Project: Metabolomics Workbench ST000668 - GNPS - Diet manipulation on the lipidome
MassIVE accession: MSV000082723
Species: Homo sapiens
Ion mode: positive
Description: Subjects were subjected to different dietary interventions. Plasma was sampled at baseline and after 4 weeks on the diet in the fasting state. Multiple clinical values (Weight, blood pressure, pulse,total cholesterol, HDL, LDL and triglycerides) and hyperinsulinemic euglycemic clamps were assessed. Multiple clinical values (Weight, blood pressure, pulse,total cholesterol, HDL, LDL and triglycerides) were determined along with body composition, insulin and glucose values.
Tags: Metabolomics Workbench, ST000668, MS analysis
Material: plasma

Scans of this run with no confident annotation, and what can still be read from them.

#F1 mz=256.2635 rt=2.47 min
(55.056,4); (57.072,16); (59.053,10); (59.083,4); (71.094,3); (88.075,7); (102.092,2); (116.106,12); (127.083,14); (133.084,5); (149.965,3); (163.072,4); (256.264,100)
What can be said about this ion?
Ion C16H34NO+, likely [M+H]+ of C16H33NO; structure open.

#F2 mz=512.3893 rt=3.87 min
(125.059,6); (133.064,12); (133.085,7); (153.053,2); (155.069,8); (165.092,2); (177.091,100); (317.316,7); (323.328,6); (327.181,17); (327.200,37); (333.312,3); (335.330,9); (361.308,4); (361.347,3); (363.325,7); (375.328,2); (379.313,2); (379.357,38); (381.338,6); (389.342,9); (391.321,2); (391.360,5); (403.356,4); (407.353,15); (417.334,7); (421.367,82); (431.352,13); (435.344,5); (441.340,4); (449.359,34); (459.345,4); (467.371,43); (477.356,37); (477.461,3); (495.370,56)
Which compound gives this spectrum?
Ion C29H54NO6+, likely [M+NH4]+ of C29H50O6; structure open. Estimated probability 0.86.
Assigned peaks: 495.370 C29H51O6+ loss of NH3 | 477.356 C29H49O5+ loss of H2O + NH3 | 467.371 C28H51O5+ loss of CH3NO | 435.344 C27H47O4+ loss of C2H7NO2 | 431.352 C28H47O3+ loss of CH7NO3 | 421.367 C27H49O3+ loss of C2H5NO3 | 417.334 C27H45O3+ loss of C2H9NO3 | 407.353 C26H47O3+ | 389.342 C26H45O2+ | 381.338 C24H45O3+ | 379.357 C25H47O2+ | 363.325 C24H43O2+ | 361.308 C24H41O2+ | 335.330 C23H43O+ | 327.181 C17H27O6+ | 177.091 C11H13O2+ | 155.069 C8H11O3+ | 133.064 C9H9O+ | 125.059 C7H9O2+

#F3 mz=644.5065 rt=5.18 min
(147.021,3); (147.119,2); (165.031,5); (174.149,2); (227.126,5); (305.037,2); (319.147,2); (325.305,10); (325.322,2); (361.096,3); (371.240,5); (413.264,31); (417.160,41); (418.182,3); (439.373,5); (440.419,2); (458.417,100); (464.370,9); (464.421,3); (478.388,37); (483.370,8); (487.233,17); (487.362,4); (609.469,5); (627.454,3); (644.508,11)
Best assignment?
Best ion formula, uncertain: C36H70NO8+. A better scan would help confirm this. Estimated probability 0.89.
Assigned peaks: 644.508 precursor | 609.469 C36H65O7+ loss of H2O + NH3 | 483.370 C28H51O6+ | 458.417 C27H56NO4+ | 371.240 C20H35O6+

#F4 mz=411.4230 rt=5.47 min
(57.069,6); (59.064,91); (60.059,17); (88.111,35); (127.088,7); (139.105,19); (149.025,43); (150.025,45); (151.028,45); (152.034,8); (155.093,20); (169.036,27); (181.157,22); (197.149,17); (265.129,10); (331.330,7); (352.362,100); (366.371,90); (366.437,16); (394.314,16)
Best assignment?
Small ions: 88.111 C5H14N+, 57.069 C4H9+.

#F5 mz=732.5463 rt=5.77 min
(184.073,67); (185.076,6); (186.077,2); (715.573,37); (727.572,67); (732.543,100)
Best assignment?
Best ion formula, uncertain: C40H77NO8P+. The selected precursor is its M+2 isotope peak.

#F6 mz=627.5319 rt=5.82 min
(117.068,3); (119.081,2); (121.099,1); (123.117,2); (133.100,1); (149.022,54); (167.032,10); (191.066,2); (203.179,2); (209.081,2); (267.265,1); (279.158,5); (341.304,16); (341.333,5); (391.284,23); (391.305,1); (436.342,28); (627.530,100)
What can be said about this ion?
Best ion formula, uncertain: C41H71O4+.

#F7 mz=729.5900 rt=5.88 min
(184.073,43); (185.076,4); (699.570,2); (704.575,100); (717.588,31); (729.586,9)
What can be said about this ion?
Best ion formula, uncertain: C41H82N2O6P+. Some main peaks are unassigned, so the spectrum may be mixed.

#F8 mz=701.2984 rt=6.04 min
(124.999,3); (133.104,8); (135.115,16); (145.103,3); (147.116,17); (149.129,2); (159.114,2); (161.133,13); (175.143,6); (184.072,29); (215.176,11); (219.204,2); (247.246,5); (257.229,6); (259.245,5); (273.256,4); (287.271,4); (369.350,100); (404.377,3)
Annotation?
Small ions: 147.116 C11H15+.

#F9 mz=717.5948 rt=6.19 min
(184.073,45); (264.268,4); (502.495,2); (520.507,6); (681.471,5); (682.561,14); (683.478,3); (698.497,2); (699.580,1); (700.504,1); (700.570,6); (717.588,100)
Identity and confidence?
A weak lead: SM 35:1;O2, C40H81N2O6P, [M+H]+. A better scan would help confirm this. Estimated probability 0.65.
Assigned peaks: 717.588 precursor | 520.507 C34H66NO2+ | 264.268 C18H34N+ | 184.073 C5H15NO4P+

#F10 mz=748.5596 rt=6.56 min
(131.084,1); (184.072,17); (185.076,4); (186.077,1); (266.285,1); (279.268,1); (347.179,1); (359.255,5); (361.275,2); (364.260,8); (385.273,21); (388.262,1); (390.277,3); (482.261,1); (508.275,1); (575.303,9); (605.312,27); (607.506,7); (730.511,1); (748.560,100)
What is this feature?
Best ion formula, uncertain: C42H80NNaO6P+. This ion alone may not settle the call. Estimated probability 0.67.
Assigned peaks: 748.560 precursor | 361.275 C23H37O3+ | 359.255 C21H36NaO3+

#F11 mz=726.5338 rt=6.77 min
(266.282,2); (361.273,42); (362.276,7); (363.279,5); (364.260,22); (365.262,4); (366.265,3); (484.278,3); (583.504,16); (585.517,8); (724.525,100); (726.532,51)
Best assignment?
Likely the lipid PE O-36:5 (C41H74NO7P, [M+H]+). The selected precursor is its M+2 isotope peak. Estimated probability 0.73.

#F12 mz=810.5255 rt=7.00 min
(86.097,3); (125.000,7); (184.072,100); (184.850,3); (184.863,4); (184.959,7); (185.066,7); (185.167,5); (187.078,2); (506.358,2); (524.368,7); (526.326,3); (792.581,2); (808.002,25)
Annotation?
Best ion formula, uncertain: C44H77NO10P+. Class: Glycerophospholipids. Estimated probability 0.82.
Assigned peaks: 524.368 C26H55NO7P+ | 185.066 C5H13O7+ | 184.072 C5H15NO4P+ | 125.000 C2H6O4P+
Candidates, with the chance of each: CCCCCC=CCC1C=CC(=O)C1=CC1OC1CCCC(=O)OC(COC(=O)CCCCCCCCCCCCCCC)COP(=O)([O-])OCC[N+](C)(C)C as [M+H]+: 11% | CCCCCCCCCCCCCCCC(=O)OCC(COP(=O)([O-])OCC[N+](C)(C)C)OC(=O)CCCC=CCC1C=CC(=O)C1=CC1OC1CCCCC as [M+H]+: 7% | CCCCC=CCCC1C=CC(=O)C1=CC1OC1CCCC(=O)OC(COC(=O)CCCCCCCCCCCCCCC)COP(=O)(O)OCC[N+](C)(C)C as [M]+: 4% | CCCCCCCCCCCCCCCC(=O)OCC(COP(=O)(O)OCC[N+](C)(C)C)OC(=O)CCCC=CCC1C=CC(=O)C1=CC1OC1CCCCC as [M]+: 3% | CCCCCC(=O)C=CC=CCCCCCCCC(=O)OC(COC(=O)CCCCCCCCc1oc(CCC)c(C)c1C)COP(=O)(O)OCC[N+](C)(C)C as [M]+: 3% | other: 72%

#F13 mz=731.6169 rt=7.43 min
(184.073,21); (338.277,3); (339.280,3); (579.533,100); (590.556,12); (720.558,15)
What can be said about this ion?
Best ion formula, uncertain: C44H84NaO6+.
Assigned peaks: 184.073 C9H12O4+•

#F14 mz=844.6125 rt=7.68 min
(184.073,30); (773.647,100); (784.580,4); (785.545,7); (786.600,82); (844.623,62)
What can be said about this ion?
Best ion formula, uncertain: C48H88NNaO7P+. This ion alone may not settle the call.

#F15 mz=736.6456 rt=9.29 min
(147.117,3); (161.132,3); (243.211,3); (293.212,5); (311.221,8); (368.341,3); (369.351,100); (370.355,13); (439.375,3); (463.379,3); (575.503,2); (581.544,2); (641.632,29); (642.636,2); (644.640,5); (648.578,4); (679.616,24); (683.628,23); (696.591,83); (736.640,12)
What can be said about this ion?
Best ion formula, uncertain: C45H86NO6+.
